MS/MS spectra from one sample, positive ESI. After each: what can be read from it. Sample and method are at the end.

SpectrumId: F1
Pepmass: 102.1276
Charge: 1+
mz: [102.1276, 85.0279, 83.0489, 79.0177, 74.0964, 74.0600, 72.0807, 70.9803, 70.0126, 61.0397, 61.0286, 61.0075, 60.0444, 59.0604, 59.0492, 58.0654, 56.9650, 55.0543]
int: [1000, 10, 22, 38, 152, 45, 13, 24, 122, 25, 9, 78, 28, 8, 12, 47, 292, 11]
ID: Mass differences fit C2H4 to 74.0964. Peaks explained: 74.0964 C4H12N+, 58.0654 C3H8N+. Ion formula C6H16N+; adduct and structure open. Retention 483 s.

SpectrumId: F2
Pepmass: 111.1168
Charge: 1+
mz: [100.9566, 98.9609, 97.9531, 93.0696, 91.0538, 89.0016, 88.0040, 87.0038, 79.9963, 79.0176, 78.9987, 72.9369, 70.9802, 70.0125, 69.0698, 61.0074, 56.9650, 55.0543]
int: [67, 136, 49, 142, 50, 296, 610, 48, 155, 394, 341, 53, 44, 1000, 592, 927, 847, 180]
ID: Mass differences fit C3H6 to 69.0698, C4H8 to 55.0543. Best ion formula, uncertain: C8H15+. May be an in-source fragment. Much of the strong signal is not assigned to this ion. Retention 484 s.

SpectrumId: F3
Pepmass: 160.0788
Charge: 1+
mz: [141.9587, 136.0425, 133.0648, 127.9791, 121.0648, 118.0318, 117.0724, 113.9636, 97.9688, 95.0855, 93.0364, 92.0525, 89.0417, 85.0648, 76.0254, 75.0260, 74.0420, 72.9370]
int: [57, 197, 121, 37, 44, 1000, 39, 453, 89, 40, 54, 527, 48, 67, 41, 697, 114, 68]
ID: Mass differences fit C3H6 to 118.0318. Tentative formulas, best first: C7H14NOS+ (score 0.53, explains 51%). Under C7H14NOS+: fragments: 118.0318 C4H8NOS+, 92.0525 C3H10NS+, 85.0648 C5H9O+, 75.0260 C3H7S+. Retention 481 s.

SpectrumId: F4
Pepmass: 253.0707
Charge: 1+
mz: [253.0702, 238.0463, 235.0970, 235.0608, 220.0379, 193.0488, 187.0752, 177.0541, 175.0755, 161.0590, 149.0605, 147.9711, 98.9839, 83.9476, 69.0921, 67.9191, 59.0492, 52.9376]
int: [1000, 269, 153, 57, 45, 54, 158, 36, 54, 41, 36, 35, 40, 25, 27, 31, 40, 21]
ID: Mass differences fit H2O to 235.0608, C2H4O2 to 193.0488. Main product ions: 235.0608 C12H11O5+, 193.0488 C10H9O4+, 177.0541 C10H9O3+, 175.0755 C11H11O2+, 161.0590 C10H9O2+, 59.0492 C3H7O+. Best ion formula, uncertain: C12H13O6+. Retention 484 s.
Possible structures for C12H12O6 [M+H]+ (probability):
0.08 3-hydroxy-6,7,8-trimethoxychromen-2-one, COc1cc2cc(O)c(=O)oc2c(OC)c1OC
0.07 7-hydroxy-5,6,8-trimethoxychromen-2-one, COc1c(O)c(OC)c2oc(=O)ccc2c1OC
0.85 other

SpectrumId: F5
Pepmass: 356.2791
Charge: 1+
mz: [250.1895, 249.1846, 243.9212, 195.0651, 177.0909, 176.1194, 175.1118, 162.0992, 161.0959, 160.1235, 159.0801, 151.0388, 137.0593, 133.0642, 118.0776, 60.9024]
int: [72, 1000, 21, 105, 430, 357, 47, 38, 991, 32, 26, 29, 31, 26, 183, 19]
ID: Peaks explained: 177.0909 C11H13O2+, 175.1118 C12H15O+, 161.0959 C11H13O+. Best ion formula, uncertain: C20H38NO4+. Retention 484 s.

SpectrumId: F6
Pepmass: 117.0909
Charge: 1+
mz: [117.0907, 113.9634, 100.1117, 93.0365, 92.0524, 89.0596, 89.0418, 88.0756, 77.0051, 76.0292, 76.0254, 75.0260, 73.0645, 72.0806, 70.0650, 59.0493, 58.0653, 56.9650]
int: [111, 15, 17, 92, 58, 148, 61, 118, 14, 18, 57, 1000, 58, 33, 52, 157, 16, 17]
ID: Mass differences fit C2H4 to 89.0596. Ion formula C6H13O2+; adduct and structure open. This scan alone may not settle the call. Much of the strong signal is not assigned to this ion. Retention 485 s.

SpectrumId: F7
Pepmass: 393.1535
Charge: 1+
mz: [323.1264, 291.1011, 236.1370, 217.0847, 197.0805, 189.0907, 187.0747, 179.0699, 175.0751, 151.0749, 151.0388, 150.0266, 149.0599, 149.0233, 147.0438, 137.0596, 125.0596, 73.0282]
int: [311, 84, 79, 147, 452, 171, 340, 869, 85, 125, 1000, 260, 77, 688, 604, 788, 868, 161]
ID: Best ion formula, uncertain: C20H25O8+. Retention 486 s.

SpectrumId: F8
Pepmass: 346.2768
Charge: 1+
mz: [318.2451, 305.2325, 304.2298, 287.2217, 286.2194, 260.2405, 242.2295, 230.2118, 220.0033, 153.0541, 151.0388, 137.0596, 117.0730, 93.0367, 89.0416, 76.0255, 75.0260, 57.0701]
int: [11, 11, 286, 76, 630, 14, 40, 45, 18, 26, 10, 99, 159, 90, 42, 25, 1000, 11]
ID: Mass differences fit C3H6 to 304.2298. Tentative formulas, best first: C19H40NO2S+ (score 0.25, explains 78%). Retention 483 s.

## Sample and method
Organisms in the study include: Aspergillaceae sp., Meruliaceae sp.
Acquired on: Q Exactive Plus
Study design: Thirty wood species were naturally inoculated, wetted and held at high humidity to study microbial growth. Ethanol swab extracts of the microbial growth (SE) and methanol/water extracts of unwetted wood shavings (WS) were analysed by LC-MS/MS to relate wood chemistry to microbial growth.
Material: unwetted wood shavings
Extract: 50/50 methanol/water
Dataset: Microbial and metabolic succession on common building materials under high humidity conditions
Tags: metabolomics, built environment, wood
